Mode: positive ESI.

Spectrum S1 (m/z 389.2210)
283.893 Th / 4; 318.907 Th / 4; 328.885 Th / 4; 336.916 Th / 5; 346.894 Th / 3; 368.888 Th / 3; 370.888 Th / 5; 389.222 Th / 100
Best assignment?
Tentative composition C23H30N2NaO2+. This scan alone may not settle the call. Eluted at 325 s.

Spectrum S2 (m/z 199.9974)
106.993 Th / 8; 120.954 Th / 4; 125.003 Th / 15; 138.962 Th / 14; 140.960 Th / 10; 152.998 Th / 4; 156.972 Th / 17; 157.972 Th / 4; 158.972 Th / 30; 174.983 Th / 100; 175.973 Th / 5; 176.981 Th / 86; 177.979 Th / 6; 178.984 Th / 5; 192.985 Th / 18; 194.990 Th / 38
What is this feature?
Likely inorganic or metal-containing ion. Confidence 0.80. Eluted at 298 s.

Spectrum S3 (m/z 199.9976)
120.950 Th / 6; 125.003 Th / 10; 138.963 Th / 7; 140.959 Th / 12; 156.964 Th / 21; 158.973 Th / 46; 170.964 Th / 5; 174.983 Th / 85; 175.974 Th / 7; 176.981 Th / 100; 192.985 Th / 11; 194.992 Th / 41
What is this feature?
Likely inorganic or metal-containing ion. Confidence 0.80. Eluted at 332 s.

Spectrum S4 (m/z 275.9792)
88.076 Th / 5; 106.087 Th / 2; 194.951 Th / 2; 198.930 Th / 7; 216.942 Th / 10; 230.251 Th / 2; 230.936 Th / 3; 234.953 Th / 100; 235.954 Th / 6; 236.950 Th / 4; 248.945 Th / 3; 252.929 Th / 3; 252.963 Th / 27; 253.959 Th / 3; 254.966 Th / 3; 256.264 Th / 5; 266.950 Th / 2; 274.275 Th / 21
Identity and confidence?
Likely inorganic or metal-containing ion. Confidence 0.80. Eluted at 312 s.

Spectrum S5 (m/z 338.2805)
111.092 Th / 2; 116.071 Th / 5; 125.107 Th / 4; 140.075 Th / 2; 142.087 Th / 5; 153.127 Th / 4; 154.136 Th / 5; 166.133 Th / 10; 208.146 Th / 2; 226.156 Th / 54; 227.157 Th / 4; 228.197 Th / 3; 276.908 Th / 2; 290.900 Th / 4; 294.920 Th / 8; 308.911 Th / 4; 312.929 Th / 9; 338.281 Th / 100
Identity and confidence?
Tentative composition C19H36N3O2+. Confidence 0.58. Eluted at 298 s.
Peak assignments: m/z 116.071 C5H10NO2+; m/z 125.107 C7H13N2+; m/z 142.087 C7H12NO2+; m/z 153.127 C10H17O+; m/z 166.133 C9H16N3+; m/z 226.156 C11H20N3O2+; m/z 228.197 C13H26NO2+; m/z 338.281 C19H36N3O2+ precursor

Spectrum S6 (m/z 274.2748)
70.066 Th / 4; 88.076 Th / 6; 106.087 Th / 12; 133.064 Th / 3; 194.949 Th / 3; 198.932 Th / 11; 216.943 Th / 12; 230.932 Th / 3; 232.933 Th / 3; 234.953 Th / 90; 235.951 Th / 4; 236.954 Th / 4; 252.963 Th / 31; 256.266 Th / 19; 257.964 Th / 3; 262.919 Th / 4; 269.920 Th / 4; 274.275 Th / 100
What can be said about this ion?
Ion formula C16H36NO2+; adduct and structure open. Some main peaks are unassigned, so the spectrum may be mixed. Eluted at 315 s.

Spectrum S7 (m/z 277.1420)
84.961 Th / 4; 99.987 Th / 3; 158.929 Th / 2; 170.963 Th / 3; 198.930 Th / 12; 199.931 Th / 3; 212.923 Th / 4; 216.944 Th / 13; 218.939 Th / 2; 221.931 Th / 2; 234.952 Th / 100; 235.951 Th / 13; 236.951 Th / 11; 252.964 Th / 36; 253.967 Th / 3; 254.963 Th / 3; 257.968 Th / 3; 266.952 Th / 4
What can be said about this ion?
Likely inorganic or metal-containing ion. Confidence 0.80. Eluted at 301 s.

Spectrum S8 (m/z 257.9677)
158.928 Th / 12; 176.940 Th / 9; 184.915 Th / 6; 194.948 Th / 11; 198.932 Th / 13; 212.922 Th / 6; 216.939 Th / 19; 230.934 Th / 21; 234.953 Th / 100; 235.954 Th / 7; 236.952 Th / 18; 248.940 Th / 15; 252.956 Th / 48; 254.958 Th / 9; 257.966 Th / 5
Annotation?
Likely inorganic or metal-containing ion. Confidence 0.80. Eluted at 320 s.

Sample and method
Source: Mus musculus
Acquired on: impact
Preparation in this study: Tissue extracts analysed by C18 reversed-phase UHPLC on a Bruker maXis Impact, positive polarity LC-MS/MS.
Method: C18 RP-UHPLC positive maXis Impact
Material: uterus
Treatment: Trichomonas colonization
MassIVE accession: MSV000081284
